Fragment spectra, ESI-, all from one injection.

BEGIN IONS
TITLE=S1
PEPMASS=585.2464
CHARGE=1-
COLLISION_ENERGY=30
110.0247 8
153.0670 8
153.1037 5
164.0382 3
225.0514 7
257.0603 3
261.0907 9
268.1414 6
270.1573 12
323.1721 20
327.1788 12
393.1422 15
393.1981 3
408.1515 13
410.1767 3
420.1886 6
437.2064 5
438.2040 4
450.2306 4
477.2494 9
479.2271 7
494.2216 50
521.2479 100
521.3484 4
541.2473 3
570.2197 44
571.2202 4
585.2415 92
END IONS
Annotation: Fragments with one fitting formula: 153.0670 C7H9N2O2-, 110.0247 C5H4NO2-. tR 1.5 min.

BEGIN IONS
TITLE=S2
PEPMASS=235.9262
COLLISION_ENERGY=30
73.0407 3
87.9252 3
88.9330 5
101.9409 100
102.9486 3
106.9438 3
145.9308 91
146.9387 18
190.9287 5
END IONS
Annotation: Reads as inorganic or metal-containing ion. (p = 0.80). tR 1.5 min.

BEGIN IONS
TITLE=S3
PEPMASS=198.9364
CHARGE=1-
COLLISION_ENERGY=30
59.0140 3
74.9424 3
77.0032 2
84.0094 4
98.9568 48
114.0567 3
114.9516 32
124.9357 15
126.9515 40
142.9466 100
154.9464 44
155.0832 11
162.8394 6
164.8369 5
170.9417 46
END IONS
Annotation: Reads as inorganic or metal-containing ion. (p = 0.80). tR 1.5 min.

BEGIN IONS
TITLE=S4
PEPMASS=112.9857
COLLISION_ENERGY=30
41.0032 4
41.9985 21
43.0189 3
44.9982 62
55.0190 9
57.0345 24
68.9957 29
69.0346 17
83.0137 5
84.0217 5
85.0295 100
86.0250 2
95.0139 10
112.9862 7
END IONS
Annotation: Composition C2F3O2-; not identified further. Some main peaks are unassigned, so the spectrum may be mixed. The spectrum may be mixed. tR 1.5 min.

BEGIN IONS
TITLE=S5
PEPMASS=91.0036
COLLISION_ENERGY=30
43.0187 6
44.9982 100 CHO2- (loss of CH2O2)
45.0231 3
END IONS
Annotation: Composition C2H3O4-; not identified further. A better scan would help confirm this. (p = 0.93). tR 1.5 min.

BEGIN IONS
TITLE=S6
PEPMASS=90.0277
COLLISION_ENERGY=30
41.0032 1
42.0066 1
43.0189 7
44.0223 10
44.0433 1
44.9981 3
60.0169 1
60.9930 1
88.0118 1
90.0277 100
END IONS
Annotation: Composition C3H5O3-; not identified further. What was isolated is the M+1 isotope of that ion. (p = 0.98). tR 1.6 min.

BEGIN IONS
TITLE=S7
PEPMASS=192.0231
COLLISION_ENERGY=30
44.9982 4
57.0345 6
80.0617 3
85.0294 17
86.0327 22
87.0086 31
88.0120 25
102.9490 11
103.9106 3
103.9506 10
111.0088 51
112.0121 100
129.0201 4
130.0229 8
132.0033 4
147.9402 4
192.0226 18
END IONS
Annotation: Composition C6H7O7-; not identified further. What was isolated is the M+1 isotope of that ion. tR 1.6 min.

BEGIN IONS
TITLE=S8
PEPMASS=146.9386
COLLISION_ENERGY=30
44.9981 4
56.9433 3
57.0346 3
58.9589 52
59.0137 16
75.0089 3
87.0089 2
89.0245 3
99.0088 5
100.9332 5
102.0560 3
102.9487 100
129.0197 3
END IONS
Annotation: Reads as iron adduct ion (FeC2H3O4-). (p = 0.97). tR 1.6 min.

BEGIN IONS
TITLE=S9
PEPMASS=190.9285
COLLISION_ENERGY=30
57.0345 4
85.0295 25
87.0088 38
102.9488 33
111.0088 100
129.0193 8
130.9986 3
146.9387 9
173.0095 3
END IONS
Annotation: Reads as inorganic or metal-containing ion. (p = 0.80) The spectrum may be mixed. tR 1.6 min.

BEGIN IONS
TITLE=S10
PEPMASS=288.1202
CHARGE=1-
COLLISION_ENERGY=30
83.0252 3
98.0254 2
112.0411 2
116.0721 9 C5H10NO2-
124.0772 3
127.0513 3
142.0511 2
155.0826 3
173.0936 5 C7H13N2O3-
209.0940 7 C10H13N2O3- (loss of CH5NO3)
253.0830 100 C11H13N2O5- (loss of H2O + NH3)
270.1097 12 C11H16N3O5- (loss of H2O)
END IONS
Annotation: [M-H]- of C11H19N3O6; a weak lead is Asp-Gly-Val, CC(C)C(NC(=O)CNC(=O)C(N)CC(=O)O)C(=O)O or something close to it. Class: Polypeptides. (p = 0.68). tR 1.6 min.
Possible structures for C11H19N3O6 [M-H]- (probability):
- Asp-Gly-Val, CC(C)C(NC(=O)CNC(=O)C(N)CC(=O)O)C(=O)O (0.68)
- none of these (0.32)

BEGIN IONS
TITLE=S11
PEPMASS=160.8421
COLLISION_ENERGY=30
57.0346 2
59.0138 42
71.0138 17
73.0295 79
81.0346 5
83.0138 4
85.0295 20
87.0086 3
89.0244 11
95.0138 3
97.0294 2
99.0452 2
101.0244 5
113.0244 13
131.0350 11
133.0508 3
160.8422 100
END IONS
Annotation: Not annotated. The spectrum may be mixed. tR 1.6 min.

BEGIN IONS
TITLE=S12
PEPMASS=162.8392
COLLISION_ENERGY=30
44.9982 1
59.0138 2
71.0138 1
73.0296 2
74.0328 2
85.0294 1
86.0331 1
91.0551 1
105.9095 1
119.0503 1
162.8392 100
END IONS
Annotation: No annotation. tR 1.6 min.

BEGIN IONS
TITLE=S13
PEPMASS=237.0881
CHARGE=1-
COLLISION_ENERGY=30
73.0407 100 C2H5N2O-
74.0391 4
74.0439 21
119.0507 11 C8H7O-
120.0540 15
131.0459 4 C4H7N2O3-
139.1203 3
158.9249 3
163.0405 5 C9H7O3- (loss of C2H6N2O)
164.0436 7
180.0666 13 C9H10NO3- (loss of C2H3NO)
181.0704 28
194.1022 14
215.8597 4
237.0897 4 C11H13N2O4- (precursor)
END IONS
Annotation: Likely Gly-Tyr, NCC(=O)NC(Cc1ccc(O)cc1)C(=O)O or a close isomer (C11H14N2O4, [M-H]-). Class: Carboxylic acids and derivatives. (p = 0.90). tR 1.6 min.
Possible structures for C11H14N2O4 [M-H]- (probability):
- Gly-Tyr, NCC(=O)NC(Cc1ccc(O)cc1)C(=O)O (0.90)
- none of these (0.10)

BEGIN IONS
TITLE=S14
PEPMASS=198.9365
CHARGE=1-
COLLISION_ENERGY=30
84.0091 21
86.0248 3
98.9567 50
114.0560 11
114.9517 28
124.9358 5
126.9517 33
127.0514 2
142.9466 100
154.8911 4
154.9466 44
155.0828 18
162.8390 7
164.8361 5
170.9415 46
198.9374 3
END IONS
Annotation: Reads as inorganic or metal-containing ion. (p = 0.80). tR 1.6 min.

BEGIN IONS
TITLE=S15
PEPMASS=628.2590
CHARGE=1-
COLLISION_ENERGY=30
74.0248 4
128.0353 6 C5H6NO3-
185.0569 8 C7H9N2O4-
187.0725 2
228.0990 11 C9H14N3O4-
244.0943 2
355.1241 5 C13H23O11-
372.1528 4 C14H22N5O7-
373.1354 4
398.1679 46
399.1732 2
412.1450 3
430.1563 2
465.2095 5
470.1854 2
509.2003 21 C21H29N6O9-
540.2406 2
566.2224 8 C23H32N7O10- (loss of C2H6O2)
584.2321 100 C23H34N7O11- (loss of C2H4O)
585.2354 6
628.2585 18 C25H38N7O12- (precursor)
END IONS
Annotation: C25H38N7O12-; most likely C25H39N7O12 as [M-H]-. No structure assigned. (p = 0.88). tR 1.6 min.

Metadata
Organism or sample type: Lacticaseibacillus casei
Mass spectrometer: Thermo Orbitrap Exploris 120
Sample metadata: medium: MRS; method: negative ion mode, reversed phase; treatment: hydrogen peroxide oxidative stress; time: 2 hours; material: bacterial cells; dose: 1.5 mM; genotype: wild type
Dataset: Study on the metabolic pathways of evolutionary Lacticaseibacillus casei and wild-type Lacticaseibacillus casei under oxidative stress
